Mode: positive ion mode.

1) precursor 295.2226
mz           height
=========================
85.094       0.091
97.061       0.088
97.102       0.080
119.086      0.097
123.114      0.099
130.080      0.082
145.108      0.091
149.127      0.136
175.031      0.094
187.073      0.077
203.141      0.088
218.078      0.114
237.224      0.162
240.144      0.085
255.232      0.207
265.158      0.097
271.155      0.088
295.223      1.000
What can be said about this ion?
Ion formula probably C16H32NaO3+. A better scan would help confirm this. RT = 340 s

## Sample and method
Source: Homo sapiens
Acquired on: impact
Sample metadata: time: day 0; material: feces; clinical group: healthy; extract: ethanol-water (9:1); method: C18 reverse phase, ESI positive, Maxis Impact HD
Dataset: Malawi Legume Study
